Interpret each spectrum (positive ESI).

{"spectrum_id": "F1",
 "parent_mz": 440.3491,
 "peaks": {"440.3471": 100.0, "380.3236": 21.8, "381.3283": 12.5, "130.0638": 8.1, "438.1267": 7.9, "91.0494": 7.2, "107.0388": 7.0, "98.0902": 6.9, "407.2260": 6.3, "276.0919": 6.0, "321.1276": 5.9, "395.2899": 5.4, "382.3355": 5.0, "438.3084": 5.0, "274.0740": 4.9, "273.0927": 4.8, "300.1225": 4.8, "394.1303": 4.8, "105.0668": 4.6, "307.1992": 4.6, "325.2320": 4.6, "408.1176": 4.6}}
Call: Neutral losses: C2H7N to 395.2899, C2H4O2 to 380.3236. Formula: undetermined. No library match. Retention time: 16.8 min.

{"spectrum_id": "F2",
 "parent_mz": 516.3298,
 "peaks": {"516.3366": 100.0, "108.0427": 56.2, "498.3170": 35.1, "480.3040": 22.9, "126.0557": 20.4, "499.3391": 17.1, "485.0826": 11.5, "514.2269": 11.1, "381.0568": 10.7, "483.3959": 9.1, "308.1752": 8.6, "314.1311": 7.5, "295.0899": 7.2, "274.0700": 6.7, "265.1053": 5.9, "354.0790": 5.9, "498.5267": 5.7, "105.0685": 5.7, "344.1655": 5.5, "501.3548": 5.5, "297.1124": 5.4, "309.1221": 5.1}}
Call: Neutral losses: H2O to 498.3170, 2 H2O to 480.3040. Tentative formulas, best first: C25H46N3O8+ (60% of fragment height). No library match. Retention time: 17.3 min.

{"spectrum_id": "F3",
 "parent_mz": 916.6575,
 "peaks": {"472.3018": 100.0, "415.3018": 81.4, "451.3196": 68.0, "450.3203": 60.9, "414.3002": [54.0, "C26H40NO3+"], "901.6370": 50.3, "452.3297": 40.0, "416.3074": 34.0, "902.6393": 17.0, "432.3160": 14.7, "433.3114": 14.6, "453.3227": 11.0, "470.2856": 8.6, "468.3402": 7.5, "417.3039": 7.4, "900.6428": 7.3, "339.2661": 7.1, "341.2619": 6.4, "397.2878": 5.8, "488.2575": 5.3, "340.2641": [4.5, "C23H34NO+"], "434.3088": [4.2, "C22H44NO7+"]}}
Call: Tentative composition C52H90N3O10+. Another ion of the same compound would help confirm this. Retention time: 17.3 min.

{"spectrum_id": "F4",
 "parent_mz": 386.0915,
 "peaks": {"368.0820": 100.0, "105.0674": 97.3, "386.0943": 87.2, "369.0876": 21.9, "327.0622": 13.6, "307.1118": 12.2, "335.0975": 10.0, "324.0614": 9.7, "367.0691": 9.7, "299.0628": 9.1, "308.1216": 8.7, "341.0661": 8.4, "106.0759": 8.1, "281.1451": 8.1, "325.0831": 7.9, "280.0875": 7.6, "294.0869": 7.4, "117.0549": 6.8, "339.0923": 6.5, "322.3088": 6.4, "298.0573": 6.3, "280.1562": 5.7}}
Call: Neutral losses: H2O to 368.0820. Formula: undetermined. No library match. Retention time: 17.4 min.

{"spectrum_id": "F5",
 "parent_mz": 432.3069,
 "peaks": {"414.2988": [100.0, "C26H40NO3+ (loss of H2O)"], "339.2651": [19.5, "C24H35O+ (loss of C2H7NO3)"], "415.3014": 17.5, "413.3103": 13.1, "119.0824": 11.7, "321.2513": 8.9, "105.0669": 7.5, "340.2602": [6.3, "C23H34NO+ (loss of C3H8O3)"], "306.2072": [6.0, "C18H28NO3+ (loss of C8H14O)"], "339.0531": 4.9, "412.0564": 4.9, "430.1189": 4.8, "103.0486": 4.7, "270.0873": 4.5, "331.1824": 4.3, "110.0520": 4.0}}
Call: Tentative composition C26H42NO4+. Retention time: 17.5 min.

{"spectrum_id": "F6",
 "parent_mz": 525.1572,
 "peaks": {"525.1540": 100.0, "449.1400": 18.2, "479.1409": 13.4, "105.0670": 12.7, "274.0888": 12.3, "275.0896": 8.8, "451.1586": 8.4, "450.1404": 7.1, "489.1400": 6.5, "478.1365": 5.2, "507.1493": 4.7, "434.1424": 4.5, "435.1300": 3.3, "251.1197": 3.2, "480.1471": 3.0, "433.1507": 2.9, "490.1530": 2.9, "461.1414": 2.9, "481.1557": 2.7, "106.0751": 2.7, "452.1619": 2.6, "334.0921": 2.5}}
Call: Neutral losses: CH2O2 + H2O to 461.1414, C2H2O3 to 451.1586. Tentative formulas, best first: C30H26N2O5P+ (97% of fragment height). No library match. Retention time: 17.7 min.

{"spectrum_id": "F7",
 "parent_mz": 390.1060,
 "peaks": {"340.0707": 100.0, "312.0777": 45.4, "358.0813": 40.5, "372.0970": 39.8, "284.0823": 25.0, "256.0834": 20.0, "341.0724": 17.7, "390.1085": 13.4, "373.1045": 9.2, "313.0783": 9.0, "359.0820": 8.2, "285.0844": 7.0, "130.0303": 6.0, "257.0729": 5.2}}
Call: Tentative formulas, best first: C14H21N3O8P+ (92% of fragment height); C15H21ClN3O7+ (94% of fragment height); C19H17N3NaO5+ (91% of fragment height). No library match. Retention time: 17.9 min.

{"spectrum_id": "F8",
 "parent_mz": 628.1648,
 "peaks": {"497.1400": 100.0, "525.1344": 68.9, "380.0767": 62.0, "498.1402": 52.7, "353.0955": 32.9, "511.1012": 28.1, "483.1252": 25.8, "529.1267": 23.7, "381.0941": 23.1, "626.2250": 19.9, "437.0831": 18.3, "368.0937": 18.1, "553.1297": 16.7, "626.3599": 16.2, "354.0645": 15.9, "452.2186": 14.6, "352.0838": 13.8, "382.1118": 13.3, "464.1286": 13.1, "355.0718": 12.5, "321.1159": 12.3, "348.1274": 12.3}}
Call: Neutral losses: C2H5NO2 to 553.1297. Tentative formulas, best first: C30H30NO14+ (88% of fragment height); C34H30NO9S+ (92% of fragment height). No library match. Retention time: 18.0 min.

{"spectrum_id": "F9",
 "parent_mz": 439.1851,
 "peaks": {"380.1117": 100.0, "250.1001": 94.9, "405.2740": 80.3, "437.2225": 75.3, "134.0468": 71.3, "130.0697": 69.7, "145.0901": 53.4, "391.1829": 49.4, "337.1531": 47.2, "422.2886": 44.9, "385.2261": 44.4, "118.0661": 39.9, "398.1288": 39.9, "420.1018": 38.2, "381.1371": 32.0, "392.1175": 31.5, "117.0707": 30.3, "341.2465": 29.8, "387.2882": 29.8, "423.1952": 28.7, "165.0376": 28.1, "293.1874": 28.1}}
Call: Neutral losses: CH4S to 391.1829, C3H9N to 380.1117. Formula: undetermined. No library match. Retention time: 18.1 min.

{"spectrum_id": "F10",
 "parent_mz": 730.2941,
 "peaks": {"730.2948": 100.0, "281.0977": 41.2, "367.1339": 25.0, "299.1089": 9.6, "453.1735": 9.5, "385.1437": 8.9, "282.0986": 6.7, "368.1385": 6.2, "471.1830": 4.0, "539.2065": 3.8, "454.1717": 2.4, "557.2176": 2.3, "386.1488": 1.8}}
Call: Tentative formulas, best first: C33H48NO17+ (100% of fragment height). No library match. Retention time: 18.1 min.

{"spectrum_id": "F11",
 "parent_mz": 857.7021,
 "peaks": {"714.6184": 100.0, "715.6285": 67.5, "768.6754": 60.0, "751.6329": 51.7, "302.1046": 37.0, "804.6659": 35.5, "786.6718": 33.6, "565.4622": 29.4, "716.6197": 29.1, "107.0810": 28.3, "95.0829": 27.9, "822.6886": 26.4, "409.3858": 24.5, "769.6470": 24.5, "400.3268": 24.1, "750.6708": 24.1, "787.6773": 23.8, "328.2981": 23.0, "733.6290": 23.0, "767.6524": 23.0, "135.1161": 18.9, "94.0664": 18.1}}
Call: Low-mass fragments fit 94.0664 C6H8N+. Formula: undetermined. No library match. Retention time: 18.2 min.

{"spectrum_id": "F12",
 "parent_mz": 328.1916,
 "peaks": {"126.0339": 100.0, "99.0222": 39.9, "310.1761": [23.6, "C20H24NO2+ (loss of H2O)"], "328.1919": [17.2, "C20H26NO3+ (precursor)"], "98.0008": 16.9, "127.0471": 8.6, "311.1719": 7.0, "97.0061": 6.8, "95.0728": 6.6, "98.0886": 5.8, "326.3418": 5.7, "275.1963": 5.6, "144.0506": 4.7, "100.0215": 4.0, "104.8558": 4.0}}
Call: Tentative composition C20H26NO3+. Retention time: 18.2 min.

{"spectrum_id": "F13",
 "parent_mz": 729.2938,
 "peaks": {"729.2898": [100.0, "C32H50NaO17+ (precursor)"], "281.0976": 14.7, "367.1312": 8.7, "453.1650": 5.8, "299.1061": 4.9, "282.0988": 2.7, "368.1300": 2.5, "727.4915": 2.3, "385.1386": 2.1, "323.2623": 1.9, "346.1516": 1.6, "324.2712": 1.4, "347.1465": 1.3, "272.2894": 1.2, "540.2166": 1.1, "335.2407": [1.0, "C17H35O6+"], "454.1667": 1.0, "471.1821": 1.0, "337.1110": 0.9, "334.1231": 0.9, "402.2280": 0.9, "327.1287": [0.8, "C12H23O10+"]}}
Call: Tentative composition C32H50NaO17+. Retention time: 18.2 min.
Ranked candidates for C32H50O17 [M+Na]+: 18% CCC(O)C(=O)OC(CC)C(=O)OC(CC)C(=O)OC(CC)C(=O)OC(CC)C(=O)OC(CC)C(=O)OC(CC)C(=O)OC(CC)C(=O)O | 82% none of these

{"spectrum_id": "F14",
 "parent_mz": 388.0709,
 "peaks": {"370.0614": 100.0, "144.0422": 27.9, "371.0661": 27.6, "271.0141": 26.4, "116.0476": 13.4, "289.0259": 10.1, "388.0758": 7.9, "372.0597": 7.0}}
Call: Neutral losses: H2O to 370.0614. Tentative formulas, best first: C18H15ClN3O5+ (86% of fragment height). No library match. Retention time: 18.6 min.

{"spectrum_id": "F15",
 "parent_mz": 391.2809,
 "peaks": {"309.2551": [100.0, "C23H33+ (loss of CH6O4)"], "355.2611": [74.9, "C24H35O2+ (loss of 2 H2O)"], "356.2625": 30.2, "373.2707": [29.7, "C24H37O3+ (loss of H2O)"], "105.0694": [20.2, "C8H9+"], "310.2580": 19.7, "337.2447": 19.2, "107.0815": 11.5, "109.0918": 9.7, "374.2855": 8.6, "327.2626": 6.4, "117.0709": [6.3, "C9H9+"], "119.0817": 5.8, "338.2518": 5.8, "319.2449": 5.6, "389.2806": 5.4, "95.0826": 4.6, "91.0473": 4.6, "311.2606": 4.6, "297.2200": [4.5, "C21H29O+ (loss of C3H10O3)"], "131.0849": [4.4, "C10H11+"], "290.2390": 4.0}}
Call: Tentative composition C24H39O4+. Class: Steroids and steroid derivatives. Retention time: 18.8 min.
Ranked candidates for C24H38O4 [M+H]+: 7% 3beta-Hydroxy-11-oxo-5beta-cholan-24-oic Acid, CC(CCC(=O)O)C1CCC2C3CCC4CC(O)CCC4(C)C3C(=O)CC12C | 4% 12-Ketolithocholic acid, CC(CCC(=O)O)C1CCC2C3CCC4CC(O)CCC4(C)C3CC(=O)C12C | 89% none of these

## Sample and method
Organism or sample type: Bacteria (unidentified marine isolate)
Acquired on: micrOTOF-Q II
Study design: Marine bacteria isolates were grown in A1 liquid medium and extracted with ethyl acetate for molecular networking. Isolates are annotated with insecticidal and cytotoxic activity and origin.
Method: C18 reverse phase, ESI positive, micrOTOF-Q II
Material: bacterial culture extract
Medium: A1 liquid medium
Insecticidal activity class: C
Extract: ethyl acetate
Study: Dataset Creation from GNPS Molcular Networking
Keywords: Marine, Bacteria
Repository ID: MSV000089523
